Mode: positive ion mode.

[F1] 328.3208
{76.0760, 999} C3H10NO+
{310.3108, 316} C20H40NO+ (loss of H2O)
{328.3208, 295} C20H42NO2+ precursor
{91.9024, 101}
{311.2940, 96} C20H39O2+ (loss of NH3)
{91.9075, 64}
{314.2141, 56}
{96.0739, 51}
{144.9456, 47}
{254.7710, 45}
{96.0678, 44}
Annotation?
The ion is C20H42NO2+. Class: Fatty Acyls. Confidence 1.00. RT 5.7 min.

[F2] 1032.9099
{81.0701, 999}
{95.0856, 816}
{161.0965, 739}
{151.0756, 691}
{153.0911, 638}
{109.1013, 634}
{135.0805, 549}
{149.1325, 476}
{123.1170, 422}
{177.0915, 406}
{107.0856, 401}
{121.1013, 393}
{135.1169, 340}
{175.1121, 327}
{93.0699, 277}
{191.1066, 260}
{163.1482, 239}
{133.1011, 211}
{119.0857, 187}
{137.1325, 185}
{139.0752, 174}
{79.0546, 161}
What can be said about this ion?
Small ions: 163.1482 C12H19+, 149.1325 C11H17+, 137.1325 C10H17+, 135.1169 C10H15+, 133.1011 C10H13+, 123.1170 C9H15+, 121.1013 C9H13+, 119.0857 C9H11+, 109.1013 C8H13+, 107.0856 C8H11+, 95.0856 C7H11+, 93.0699 C7H9+, 81.0701 C6H9+, 79.0546 C6H7+. RT 5.9 min.

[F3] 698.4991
{119.0856, 999} C9H11+
{413.3270, 192} C24H45O5+
{267.2684, 148} C18H35O+
{95.0854, 144} C7H11+
{135.0804, 116} C9H11O+
{111.0442, 80} C6H7O2+
{109.1013, 73} C8H13+
{97.1012, 72} C7H13+
{129.0545, 69} C6H9O3+
{81.0701, 58} C6H9+
{547.3998, 56} C33H55O6+
{85.1014, 50} C6H13+
{83.0857, 49} C6H11+
{123.1168, 46} C9H15+
{529.3929, 42}
{107.0858, 40}
{111.1171, 36}
{249.2575, 32}
{395.3154, 31}
Which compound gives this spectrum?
[M+NH4]+ of C42H64O7; a weak lead is CCCCCCCCCCCCCCCCCC(=O)OCC(O)C1OC(c2ccc(C)c(C)c2)OC2COC(c3ccc(C)c(C)c3)OC21 or something close to it. Confidence 0.57. RT 6.5 min.
Structure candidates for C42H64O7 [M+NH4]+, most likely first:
  CCCCCCCCCCCCCCCCCC(=O)OCC(O)C1OC(c2ccc(C)c(C)c2)OC2COC(c3ccc(C)c(C)c3)OC21 57%
  other 43%

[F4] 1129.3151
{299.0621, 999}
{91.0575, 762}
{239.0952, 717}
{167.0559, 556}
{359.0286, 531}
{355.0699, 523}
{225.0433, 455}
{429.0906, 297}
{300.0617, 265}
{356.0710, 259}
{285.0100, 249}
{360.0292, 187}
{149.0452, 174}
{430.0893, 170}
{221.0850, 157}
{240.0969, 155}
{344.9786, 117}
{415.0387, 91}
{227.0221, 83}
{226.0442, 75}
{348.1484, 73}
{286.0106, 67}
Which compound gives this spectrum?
Likely siloxane background ion. Confidence 0.95. RT 7.3 min.

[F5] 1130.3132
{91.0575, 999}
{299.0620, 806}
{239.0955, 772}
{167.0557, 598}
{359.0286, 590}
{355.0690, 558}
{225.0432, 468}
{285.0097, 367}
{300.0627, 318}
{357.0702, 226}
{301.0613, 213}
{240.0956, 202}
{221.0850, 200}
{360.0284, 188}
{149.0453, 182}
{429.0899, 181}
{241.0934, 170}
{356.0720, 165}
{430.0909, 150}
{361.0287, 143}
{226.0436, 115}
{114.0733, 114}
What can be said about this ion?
Likely siloxane background ion. Confidence 0.95. RT 7.5 min.

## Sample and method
Organism: Bacillus subtilis
Mass spectrometer: Q Exactive
Title: Bacillus-Fungus interaction IV
Keywords: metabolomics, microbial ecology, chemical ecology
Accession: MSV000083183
